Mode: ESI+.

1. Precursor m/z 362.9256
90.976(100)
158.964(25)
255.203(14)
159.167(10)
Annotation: Reads as inorganic or metal-containing ion. (p = 0.65). Retention time: 8.8 min. Collision energy 50.

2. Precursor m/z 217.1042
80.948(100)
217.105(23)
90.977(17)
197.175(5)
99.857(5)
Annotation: Reads as inorganic or metal-containing ion. This scan alone may not settle the call. (p = 0.78) The spectrum may be mixed. Retention time: 8.7 min. Collision energy 50.

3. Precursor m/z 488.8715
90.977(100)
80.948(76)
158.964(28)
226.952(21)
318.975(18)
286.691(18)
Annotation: Reads as inorganic or metal-containing ion. (p = 0.80). Retention time: 8.7 min. Collision energy 50.

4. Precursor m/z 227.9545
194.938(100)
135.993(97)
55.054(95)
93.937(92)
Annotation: Reads as inorganic or metal-containing ion. This scan alone may not settle the call. (p = 0.78) The spectrum may be mixed. Retention time: 8.7 min. Collision energy 50.

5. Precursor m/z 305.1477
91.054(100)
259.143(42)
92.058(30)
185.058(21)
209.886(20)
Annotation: Neutral losses: CH2O2 to 259.143. Small ions: 91.054 C7H7+. The spectrum may be mixed. Retention time: 8.7 min. Collision energy 50.

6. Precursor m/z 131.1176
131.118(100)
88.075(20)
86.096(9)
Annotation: The ion is C6H15N2O+. This scan alone may not settle the call. (p = 0.98). Retention time: 8.7 min. Collision energy 50.
Fragment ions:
- 131.118: C6H15N2O+ precursor
- 88.075: C4H10NO+
- 86.096: C5H12N+

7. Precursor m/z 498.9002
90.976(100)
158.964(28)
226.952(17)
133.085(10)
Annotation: Probably not a sample metabolite as such: salt cluster ion, C7H3O10F6Na6+. (p = 0.96). Retention time: 8.7 min. Collision energy 50.

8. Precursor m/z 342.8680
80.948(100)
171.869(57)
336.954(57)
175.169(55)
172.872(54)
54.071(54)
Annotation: Reads as inorganic or metal-containing ion. (p = 0.65). Retention time: 8.7 min. Collision energy 50.

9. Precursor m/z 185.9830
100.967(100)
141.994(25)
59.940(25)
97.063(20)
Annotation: Reads as inorganic or metal-containing ion. (p = 0.65). Retention time: 8.8 min. Collision energy 50.

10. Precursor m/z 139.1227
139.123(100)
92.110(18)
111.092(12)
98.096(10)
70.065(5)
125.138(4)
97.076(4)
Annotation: The ion is C8H15N2+. (p = 1.00). Retention time: 8.7 min. Collision energy 50.
Fragment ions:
- 139.123: C8H15N2+ precursor
- 111.092: C6H11N2+
- 98.096: C6H12N+
- 97.076: C5H9N2+
- 70.065: C4H8N+

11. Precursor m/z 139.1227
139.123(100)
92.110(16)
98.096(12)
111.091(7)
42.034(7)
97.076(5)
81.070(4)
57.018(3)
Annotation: The ion is C8H15N2+. (p = 0.99). Retention time: 8.8 min. Collision energy 50.
Fragment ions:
- 139.123: C8H15N2+ precursor
- 111.091: C6H11N2+
- 98.096: C6H12N+
- 97.076: C5H9N2+
- 81.070: C6H9+
- 42.034: C2H4N+

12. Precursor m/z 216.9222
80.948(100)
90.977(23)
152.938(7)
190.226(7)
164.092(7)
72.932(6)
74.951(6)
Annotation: Probably not a sample metabolite as such: salt cluster ion, C2H2O4ClNa4+. (p = 0.97). Retention time: 8.8 min. Collision energy 50.

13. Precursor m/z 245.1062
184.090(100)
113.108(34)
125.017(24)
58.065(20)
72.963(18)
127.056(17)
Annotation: The ion is C9H17N4O2S+. This scan alone may not settle the call. (p = 0.93). Retention time: 8.8 min. Collision energy 50.
Fragment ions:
- 184.090: C8H14N3S+
- 125.017: C5H5N2S+
- 113.108: C6H13N2+
- 58.065: C3H8N+

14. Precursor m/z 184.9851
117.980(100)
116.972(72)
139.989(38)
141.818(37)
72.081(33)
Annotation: Reads as inorganic or metal-containing ion. (p = 0.65). Retention time: 8.8 min. Collision energy 50.

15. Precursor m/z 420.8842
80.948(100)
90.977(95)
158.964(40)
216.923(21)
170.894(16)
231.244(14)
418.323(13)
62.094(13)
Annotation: Reads as inorganic or metal-containing ion. (p = 0.80). Retention time: 8.7 min. Collision energy 50.

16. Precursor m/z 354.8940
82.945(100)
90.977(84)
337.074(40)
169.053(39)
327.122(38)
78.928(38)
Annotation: Reads as inorganic or metal-containing ion. This scan alone may not settle the call. (p = 0.78). Retention time: 8.7 min. Collision energy 50.

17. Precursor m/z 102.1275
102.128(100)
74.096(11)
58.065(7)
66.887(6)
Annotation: C6H16N+; most likely C6H15N as [M+H]+. No structure assigned. Likely class: Organonitrogen compounds. (p = 0.83). Retention time: 8.7 min. Collision energy 50.
Candidates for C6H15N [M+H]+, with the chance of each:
- Triethylamine, CCN(CC)CC: 0.43
- hexylamine, CCCCCCN: 0.15
- not listed: 0.42
Fragment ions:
- 102.128: C6H16N+ precursor
- 74.096: C4H12N+
- 58.065: C3H8N+

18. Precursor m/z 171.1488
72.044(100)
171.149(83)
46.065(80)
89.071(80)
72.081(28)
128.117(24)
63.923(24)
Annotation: Likely 3-Cyclohexyl-1,1-dimethylurea, CN(C)C(=O)NC1CCCCC1 (C9H18N2O, [M+H]+). Likely class: Organic carbonic acids and derivatives. (p = 0.87). Retention time: 8.8 min. Collision energy 50.
Candidates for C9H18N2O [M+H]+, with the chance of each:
- 3-Cyclohexyl-1,1-dimethylurea, CN(C)C(=O)NC1CCCCC1: 0.87
- not listed: 0.13
Fragment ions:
- 171.149: C9H19N2O+ precursor
- 89.071: C3H9N2O+
- 72.081: C4H10N+
- 72.044: C3H6NO+
- 46.065: C2H8N+

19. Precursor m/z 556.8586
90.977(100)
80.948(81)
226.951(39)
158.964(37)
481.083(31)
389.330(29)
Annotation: Reads as inorganic or metal-containing ion. (p = 0.80). Retention time: 8.7 min. Collision energy 50.

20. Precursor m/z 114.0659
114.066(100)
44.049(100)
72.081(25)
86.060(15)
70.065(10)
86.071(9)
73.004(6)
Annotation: Likely Creatinine, CN1CC(=O)NC1=N (C4H7N3O, [M+H]+). Likely class: Carboxylic acids and derivatives. (p = 0.87). Retention time: 8.7 min. Collision energy 50.
Candidates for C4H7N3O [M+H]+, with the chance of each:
- Creatinine, CN1CC(=O)NC1=N: 0.87
- not listed: 0.13
Fragment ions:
- 114.066: C4H8N3O+ precursor
- 86.071: C3H8N3+
- 44.049: C2H6N+

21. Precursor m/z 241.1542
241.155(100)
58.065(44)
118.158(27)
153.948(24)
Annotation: Tentative composition C12H21N2O3+. Retention time: 8.7 min. Collision energy 50.

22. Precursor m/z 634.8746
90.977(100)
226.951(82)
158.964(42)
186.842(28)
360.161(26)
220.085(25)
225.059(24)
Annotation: Reads as inorganic or metal-containing ion. (p = 0.80). Retention time: 8.7 min. Collision energy 50.

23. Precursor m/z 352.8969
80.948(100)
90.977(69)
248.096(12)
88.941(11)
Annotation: Reads as inorganic or metal-containing ion. (p = 0.65). Retention time: 8.7 min. Collision energy 50.

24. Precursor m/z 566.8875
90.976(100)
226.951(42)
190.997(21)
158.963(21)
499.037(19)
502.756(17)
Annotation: Reads as inorganic or metal-containing ion. (p = 0.80). Retention time: 8.7 min. Collision energy 50.

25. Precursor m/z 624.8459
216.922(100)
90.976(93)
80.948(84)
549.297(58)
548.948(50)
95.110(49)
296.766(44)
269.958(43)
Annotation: Reads as inorganic or metal-containing ion. (p = 0.65). Retention time: 8.7 min. Collision energy 50.

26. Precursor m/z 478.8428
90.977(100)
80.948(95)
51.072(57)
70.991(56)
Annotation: Reads as inorganic or metal-containing ion. This scan alone may not settle the call. (p = 0.78). Retention time: 8.7 min. Collision energy 50.

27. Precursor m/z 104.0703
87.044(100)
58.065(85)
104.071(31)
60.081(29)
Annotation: The ion is C4H10NO2+. (p = 1.00). Retention time: 8.7 min. Collision energy 50.
Candidates, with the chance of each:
- gamma-Butyrolactone, O=C1CCCO1 as [M+NH4]+: 0.30
- Methyl L-alaninate, COC(=O)C(C)N as [M+H]+: 0.04
- not listed: 0.66
Fragment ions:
- 104.071: C4H10NO2+ precursor
- 87.044: C4H7O2+
- 60.081: C3H10N+
- 58.065: C3H8N+

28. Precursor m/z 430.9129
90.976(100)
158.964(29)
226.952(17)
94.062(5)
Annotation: Probably not a sample metabolite as such: salt cluster ion, C6H6O12Na7+. (p = 0.84). Retention time: 8.7 min. Collision energy 50.

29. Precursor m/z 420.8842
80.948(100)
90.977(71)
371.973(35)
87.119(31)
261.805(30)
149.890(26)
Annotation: Reads as inorganic or metal-containing ion. (p = 0.65). Retention time: 8.8 min. Collision energy 50.

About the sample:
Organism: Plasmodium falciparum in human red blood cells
Instrument: Thermo Orbitrap Exploris 240
Run details: material: red blood cells; time: 8 h; health: infected; strain: PfD7-GFP; dose: 41 µM; chromatography: HILIC; Atlantis Premier BEH Z-HILIC (100 x 2.1mm, 1.7um)
Project: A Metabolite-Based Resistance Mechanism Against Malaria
